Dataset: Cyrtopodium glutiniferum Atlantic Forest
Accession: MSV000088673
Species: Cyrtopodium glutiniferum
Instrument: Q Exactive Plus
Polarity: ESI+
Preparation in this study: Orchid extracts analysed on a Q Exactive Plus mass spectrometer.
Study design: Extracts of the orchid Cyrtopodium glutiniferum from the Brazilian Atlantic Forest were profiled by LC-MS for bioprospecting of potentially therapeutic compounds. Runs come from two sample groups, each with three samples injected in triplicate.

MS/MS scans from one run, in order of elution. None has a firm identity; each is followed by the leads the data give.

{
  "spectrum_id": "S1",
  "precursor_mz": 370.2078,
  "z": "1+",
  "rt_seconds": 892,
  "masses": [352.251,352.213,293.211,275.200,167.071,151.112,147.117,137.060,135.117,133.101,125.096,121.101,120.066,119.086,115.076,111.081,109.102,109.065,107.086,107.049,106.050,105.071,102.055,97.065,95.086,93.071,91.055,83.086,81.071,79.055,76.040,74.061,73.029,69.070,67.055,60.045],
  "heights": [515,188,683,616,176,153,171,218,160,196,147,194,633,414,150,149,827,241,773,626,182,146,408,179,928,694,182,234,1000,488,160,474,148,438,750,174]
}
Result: Low-mass fragments fit 151.112 C10H15O+, 135.117 C10H15+, 121.101 C9H13+, 120.066 C4H10NO3+, 119.086 C9H11+, 115.076 C6H11O2+, 111.081 C7H11O+, 109.102 C8H13+, 109.065 C7H9O+, 107.086 C8H11+, 107.049 C7H7O+, 106.050 C3H8NO3+, 105.071 C8H9+, 102.055 C4H8NO2+, 97.065 C6H9O+, 95.086 C7H11+, 93.071 C7H9+, 91.055 C7H7+, 83.086 C6H11+, 81.071 C6H9+, 79.055 C6H7+, 76.040 C2H6NO2+, 74.061 C3H8NO+, 73.029 C3H5O2+, 69.070 C5H9+. Ranked ion formulas (unconfirmed): C15H32NO9+ (score 0.47, explains 72%). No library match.

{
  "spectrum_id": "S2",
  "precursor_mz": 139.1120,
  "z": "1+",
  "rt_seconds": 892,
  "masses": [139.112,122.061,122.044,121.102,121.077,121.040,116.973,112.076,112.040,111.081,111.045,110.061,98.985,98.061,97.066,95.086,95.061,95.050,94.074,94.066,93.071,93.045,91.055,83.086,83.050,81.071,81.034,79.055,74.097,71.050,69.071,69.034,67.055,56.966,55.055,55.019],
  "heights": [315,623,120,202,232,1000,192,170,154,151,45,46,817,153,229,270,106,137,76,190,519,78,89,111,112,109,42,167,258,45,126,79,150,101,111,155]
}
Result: Likely formula C9H14O ([M+H]+, ion C9H15O+). Much of the strong signal is not assigned to this ion.

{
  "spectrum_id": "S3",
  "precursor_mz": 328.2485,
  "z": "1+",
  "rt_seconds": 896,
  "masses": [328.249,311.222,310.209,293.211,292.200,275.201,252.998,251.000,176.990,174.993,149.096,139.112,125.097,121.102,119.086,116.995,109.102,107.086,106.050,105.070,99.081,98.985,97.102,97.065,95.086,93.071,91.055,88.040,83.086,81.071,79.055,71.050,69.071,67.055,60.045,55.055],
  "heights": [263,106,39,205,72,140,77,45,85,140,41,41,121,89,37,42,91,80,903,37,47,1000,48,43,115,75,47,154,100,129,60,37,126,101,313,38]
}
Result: Likely formula C18H33NO4 ([M+H]+, ion C18H34NO4+). (p = 0.87).
Peak formulas, by exact mass: m/z 60.045 C2H6NO+; m/z 67.055 C5H7+; m/z 69.071 C5H9+; m/z 79.055 C6H7+; m/z 81.071 C6H9+; m/z 83.086 C6H11+; m/z 88.040 C3H6NO2+; m/z 91.055 C7H7+; m/z 93.071 C7H9+; m/z 95.086 C7H11+; m/z 97.065 C6H9O+; m/z 97.102 C7H13+; m/z 99.081 C6H11O+; m/z 106.050 C3H8NO3+; m/z 107.086 C8H11+; m/z 109.102 C8H13+; m/z 121.102 C9H13+; m/z 125.097 C8H13O+; m/z 139.112 C9H15O+ (loss of C9H19NO3); m/z 149.096 C10H13O+ (loss of C8H21NO3); m/z 275.201 C18H27O2+ (loss of 2 H2O + NH3); m/z 311.222 C18H31O4+ (loss of NH3); m/z 328.249 C18H34NO4+ (precursor)

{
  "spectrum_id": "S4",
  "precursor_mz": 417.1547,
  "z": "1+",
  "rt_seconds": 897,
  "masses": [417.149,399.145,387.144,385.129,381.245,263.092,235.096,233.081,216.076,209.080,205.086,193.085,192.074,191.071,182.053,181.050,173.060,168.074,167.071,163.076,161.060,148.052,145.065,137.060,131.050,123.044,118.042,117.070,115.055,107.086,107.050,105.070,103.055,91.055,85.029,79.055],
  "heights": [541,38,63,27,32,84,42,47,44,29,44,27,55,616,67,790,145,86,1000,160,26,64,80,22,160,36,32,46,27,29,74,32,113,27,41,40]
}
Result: Low-mass fragments fit 107.050 C7H7O+, 103.055 C8H7+. No formula scored well. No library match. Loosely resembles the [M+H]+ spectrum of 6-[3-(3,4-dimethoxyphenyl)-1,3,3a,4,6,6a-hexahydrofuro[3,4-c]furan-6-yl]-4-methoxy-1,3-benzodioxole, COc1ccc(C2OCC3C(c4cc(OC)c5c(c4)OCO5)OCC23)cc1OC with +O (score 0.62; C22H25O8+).

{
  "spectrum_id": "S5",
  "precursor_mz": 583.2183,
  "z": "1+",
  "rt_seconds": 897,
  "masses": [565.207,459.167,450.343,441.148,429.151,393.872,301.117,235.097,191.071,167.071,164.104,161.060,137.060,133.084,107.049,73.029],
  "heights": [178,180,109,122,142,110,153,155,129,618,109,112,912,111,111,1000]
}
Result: Ion formula probably C31H35O11+. (p = 0.53).
Peak formulas, by exact mass: m/z 73.029 C3H5O2+; m/z 107.049 C7H7O+; m/z 137.060 C8H9O2+; m/z 161.060 C10H9O2+; m/z 167.071 C9H11O3+; m/z 191.071 C11H11O3+; m/z 235.097 C13H15O4+; m/z 459.167 C24H27O9+ (loss of C7H8O2)

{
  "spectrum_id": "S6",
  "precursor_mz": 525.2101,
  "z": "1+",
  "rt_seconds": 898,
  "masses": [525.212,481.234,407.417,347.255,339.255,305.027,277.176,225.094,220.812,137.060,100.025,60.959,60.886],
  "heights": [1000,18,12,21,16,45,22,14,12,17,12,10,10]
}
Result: Ion formula probably C27H34NaO9+. This scan alone may not settle the call.

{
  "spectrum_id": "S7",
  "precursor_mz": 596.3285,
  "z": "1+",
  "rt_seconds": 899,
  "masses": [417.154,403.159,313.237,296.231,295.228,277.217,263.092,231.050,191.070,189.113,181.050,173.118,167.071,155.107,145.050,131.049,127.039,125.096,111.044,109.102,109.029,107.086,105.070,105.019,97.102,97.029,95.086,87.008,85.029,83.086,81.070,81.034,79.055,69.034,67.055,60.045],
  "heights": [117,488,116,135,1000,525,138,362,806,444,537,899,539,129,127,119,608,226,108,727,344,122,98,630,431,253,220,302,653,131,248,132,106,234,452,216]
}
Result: Ion formula probably C27H50NO13+. (p = 0.63).
Peak formulas, by exact mass: m/z 67.055 C5H7+; m/z 69.034 C4H5O+; m/z 79.055 C6H7+; m/z 81.034 C5H5O+; m/z 81.070 C6H9+; m/z 83.086 C6H11+; m/z 85.029 C4H5O2+; m/z 87.008 C3H3O3+; m/z 95.086 C7H11+; m/z 97.029 C5H5O2+; m/z 97.102 C7H13+; m/z 105.019 C3H5O4+; m/z 105.070 C8H9+; m/z 107.086 C8H11+; m/z 109.029 C6H5O2+; m/z 109.102 C8H13+; m/z 111.044 C6H7O2+; m/z 125.096 C8H13O+; m/z 127.039 C6H7O3+; m/z 131.049 C9H7O+; m/z 145.050 C6H9O4+; m/z 155.107 C9H15O2+; m/z 167.071 C9H11O3+; m/z 173.118 C9H17O3+; m/z 181.050 C9H9O4+; m/z 189.113 C9H17O4+; m/z 191.070 C11H11O3+; m/z 231.050 C9H11O7+; m/z 263.092 C14H15O5+; m/z 277.217 C18H29O2+; m/z 295.228 C18H31O3+

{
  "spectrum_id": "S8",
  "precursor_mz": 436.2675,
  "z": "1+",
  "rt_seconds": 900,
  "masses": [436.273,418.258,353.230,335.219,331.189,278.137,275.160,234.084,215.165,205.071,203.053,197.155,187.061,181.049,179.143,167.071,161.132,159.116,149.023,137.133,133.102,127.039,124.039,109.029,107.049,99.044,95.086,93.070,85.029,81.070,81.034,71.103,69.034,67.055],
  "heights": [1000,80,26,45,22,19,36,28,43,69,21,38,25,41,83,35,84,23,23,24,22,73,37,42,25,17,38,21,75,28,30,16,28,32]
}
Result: Mass differences fit H2O to 418.258. Low-mass fragments fit 133.102 C10H13+, 127.039 C6H7O3+, 109.029 C6H5O2+, 107.049 C7H7O+, 99.044 C5H7O2+, 95.086 C7H11+, 93.070 C7H9+, 85.029 C4H5O2+, 81.070 C6H9+, 81.034 C5H5O+, 67.055 C5H7+. No formula scored well. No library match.

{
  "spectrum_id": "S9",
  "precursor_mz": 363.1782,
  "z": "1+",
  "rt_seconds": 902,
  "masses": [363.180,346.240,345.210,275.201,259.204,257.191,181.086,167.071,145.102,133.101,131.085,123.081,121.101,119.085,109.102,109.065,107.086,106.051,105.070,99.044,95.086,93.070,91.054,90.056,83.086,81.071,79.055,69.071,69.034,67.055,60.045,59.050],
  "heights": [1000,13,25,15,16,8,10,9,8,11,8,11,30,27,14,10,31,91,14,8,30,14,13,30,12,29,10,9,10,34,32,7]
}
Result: Ion formula probably C20H27O6+. (p = 0.72).
Peak formulas, by exact mass: m/z 59.050 C3H7O+; m/z 67.055 C5H7+; m/z 69.034 C4H5O+; m/z 69.071 C5H9+; m/z 79.055 C6H7+; m/z 81.071 C6H9+; m/z 83.086 C6H11+; m/z 91.054 C7H7+; m/z 93.070 C7H9+; m/z 95.086 C7H11+; m/z 99.044 C5H7O2+; m/z 105.070 C8H9+; m/z 107.086 C8H11+; m/z 109.065 C7H9O+; m/z 109.102 C8H13+; m/z 119.085 C9H11+; m/z 121.101 C9H13+; m/z 123.081 C8H11O+; m/z 131.085 C10H11+; m/z 133.101 C10H13+; m/z 145.102 C11H13+; m/z 167.071 C9H11O3+ (loss of C11H16O3); m/z 181.086 C10H13O3+ (loss of C10H14O3); m/z 257.191 C18H25O+ (loss of C2H2O5); m/z 275.201 C18H27O2+ (loss of C2O4); m/z 363.180 C20H27O6+ (precursor)

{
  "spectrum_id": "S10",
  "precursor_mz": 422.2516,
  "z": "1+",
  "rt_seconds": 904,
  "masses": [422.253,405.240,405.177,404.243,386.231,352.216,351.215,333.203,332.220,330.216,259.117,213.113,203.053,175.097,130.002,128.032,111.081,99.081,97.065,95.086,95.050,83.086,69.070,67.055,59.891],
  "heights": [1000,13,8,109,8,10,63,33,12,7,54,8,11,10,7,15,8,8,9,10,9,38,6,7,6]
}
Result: Ion formula probably C21H37NNaO6+. (p = 0.79).
Peak formulas, by exact mass: m/z 67.055 C5H7+; m/z 69.070 C5H9+; m/z 83.086 C6H11+; m/z 95.050 C6H7O+; m/z 95.086 C7H11+; m/z 97.065 C6H9O+; m/z 99.081 C6H11O+; m/z 111.081 C7H11O+; m/z 128.032 C3H7NNaO3+; m/z 175.097 C8H15O4+; m/z 203.053 C6H12NaO6+; m/z 213.113 C11H17O4+; m/z 259.117 C10H20NaO6+ (loss of C11H17N); m/z 332.220 C18H31NNaO3+ (loss of C3H6O3); m/z 351.215 C18H32NaO5+ (loss of C3H5NO); m/z 404.243 C21H35NNaO5+ (loss of H2O); m/z 422.253 C21H37NNaO6+ (precursor)

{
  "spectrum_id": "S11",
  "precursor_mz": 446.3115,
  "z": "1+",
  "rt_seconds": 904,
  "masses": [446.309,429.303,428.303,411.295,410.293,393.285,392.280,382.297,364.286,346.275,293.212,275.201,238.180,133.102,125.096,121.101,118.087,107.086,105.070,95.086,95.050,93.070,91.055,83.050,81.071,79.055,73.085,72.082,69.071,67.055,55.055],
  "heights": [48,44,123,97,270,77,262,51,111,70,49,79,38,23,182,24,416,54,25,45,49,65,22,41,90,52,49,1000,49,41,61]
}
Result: Likely formula C23H43NO7 ([M+H]+, ion C23H44NO7+). (p = 0.79).
Peak formulas, by exact mass: m/z 55.055 C4H7+; m/z 67.055 C5H7+; m/z 69.071 C5H9+; m/z 72.082 C4H10N+; m/z 79.055 C6H7+; m/z 81.071 C6H9+; m/z 83.050 C5H7O+; m/z 93.070 C7H9+; m/z 95.050 C6H7O+; m/z 95.086 C7H11+; m/z 107.086 C8H11+; m/z 118.087 C5H12NO2+; m/z 125.096 C8H13O+; m/z 346.275 C22H36NO2+ (loss of CH8O5); m/z 364.286 C22H38NO3+ (loss of CH6O4); m/z 382.297 C22H40NO4+ (loss of CH2O2 + H2O); m/z 392.280 C23H38NO4+ (loss of 3 H2O); m/z 410.293 C23H40NO5+ (loss of 2 H2O); m/z 428.303 C23H42NO6+ (loss of H2O); m/z 446.309 C23H44NO7+ (precursor)

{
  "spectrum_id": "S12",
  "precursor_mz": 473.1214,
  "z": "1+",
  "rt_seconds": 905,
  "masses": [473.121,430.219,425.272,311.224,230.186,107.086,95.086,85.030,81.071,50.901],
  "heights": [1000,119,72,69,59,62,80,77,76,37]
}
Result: Ion formula probably C22H26KO9+. Another ion of the same compound would help confirm this.

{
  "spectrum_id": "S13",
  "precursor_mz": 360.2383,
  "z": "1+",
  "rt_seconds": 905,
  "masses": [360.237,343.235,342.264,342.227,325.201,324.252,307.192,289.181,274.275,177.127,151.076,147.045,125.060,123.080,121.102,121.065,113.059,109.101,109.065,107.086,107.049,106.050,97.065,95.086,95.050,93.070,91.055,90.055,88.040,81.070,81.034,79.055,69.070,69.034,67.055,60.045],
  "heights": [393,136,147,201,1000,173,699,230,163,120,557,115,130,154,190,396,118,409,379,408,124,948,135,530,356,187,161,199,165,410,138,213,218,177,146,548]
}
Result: Ion formula probably C18H34NO6+. (p = 0.83).
Peak formulas, by exact mass: m/z 60.045 C2H6NO+; m/z 67.055 C5H7+; m/z 69.034 C4H5O+; m/z 69.070 C5H9+; m/z 79.055 C6H7+; m/z 81.034 C5H5O+; m/z 81.070 C6H9+; m/z 88.040 C3H6NO2+; m/z 90.055 C3H8NO2+; m/z 91.055 C7H7+; m/z 93.070 C7H9+; m/z 95.050 C6H7O+; m/z 95.086 C7H11+; m/z 97.065 C6H9O+; m/z 106.050 C3H8NO3+; m/z 107.049 C7H7O+; m/z 107.086 C8H11+; m/z 109.065 C7H9O+; m/z 109.101 C8H13+; m/z 113.059 C6H9O2+; m/z 121.065 C8H9O+; m/z 121.102 C9H13+; m/z 123.080 C8H11O+; m/z 125.060 C7H9O2+; m/z 147.045 C9H7O2+; m/z 151.076 C9H11O2+; m/z 177.127 C12H17O+ (loss of C6H17NO5); m/z 289.181 C18H25O3+ (loss of H9NO3); m/z 307.192 C18H27O4+ (loss of 2 H2O + NH3); m/z 360.237 C18H34NO6+ (precursor)

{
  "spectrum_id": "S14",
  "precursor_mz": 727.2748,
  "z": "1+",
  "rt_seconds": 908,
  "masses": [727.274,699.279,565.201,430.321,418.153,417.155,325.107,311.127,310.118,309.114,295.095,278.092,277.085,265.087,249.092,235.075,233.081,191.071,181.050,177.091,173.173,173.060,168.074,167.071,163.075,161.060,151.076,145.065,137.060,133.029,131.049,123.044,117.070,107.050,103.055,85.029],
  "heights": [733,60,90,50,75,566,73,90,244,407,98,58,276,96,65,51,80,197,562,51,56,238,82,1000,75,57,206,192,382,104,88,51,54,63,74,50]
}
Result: Low-mass fragments fit 131.049 C9H7O+, 123.044 C7H7O2+, 117.070 C9H9+, 107.050 C7H7O+, 103.055 C8H7+. No formula scored well. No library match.

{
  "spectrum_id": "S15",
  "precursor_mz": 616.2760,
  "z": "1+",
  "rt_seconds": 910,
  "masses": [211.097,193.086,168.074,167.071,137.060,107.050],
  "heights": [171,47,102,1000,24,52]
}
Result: Ranked ion formulas (unconfirmed): C32H42NO11+ (score 0.73, explains 84%). If C32H42NO11+: main product ions: 211.097 C11H15O4+, 193.086 C11H13O3+, 167.071 C9H11O3+, 107.050 C7H7O+. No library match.

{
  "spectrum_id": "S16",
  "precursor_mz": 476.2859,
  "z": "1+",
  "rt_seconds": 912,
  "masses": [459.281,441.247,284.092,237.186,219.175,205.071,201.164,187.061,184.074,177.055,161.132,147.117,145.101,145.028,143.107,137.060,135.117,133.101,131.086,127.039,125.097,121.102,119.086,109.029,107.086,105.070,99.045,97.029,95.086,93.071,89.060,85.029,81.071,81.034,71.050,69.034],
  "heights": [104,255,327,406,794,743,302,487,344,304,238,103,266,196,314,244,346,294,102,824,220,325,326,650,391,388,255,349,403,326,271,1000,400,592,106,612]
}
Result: Low-mass fragments fit 147.117 C11H15+, 143.107 C8H15O2+, 135.117 C10H15+, 133.101 C10H13+, 131.086 C10H11+, 127.039 C6H7O3+, 125.097 C8H13O+, 121.102 C9H13+, 119.086 C9H11+, 109.029 C6H5O2+, 107.086 C8H11+, 105.070 C8H9+, 99.045 C5H7O2+, 95.086 C7H11+, 93.071 C7H9+, 89.060 C4H9O2+, 85.029 C4H5O2+, 81.071 C6H9+, 81.034 C5H5O+, 71.050 C4H7O+. No formula scored well. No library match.
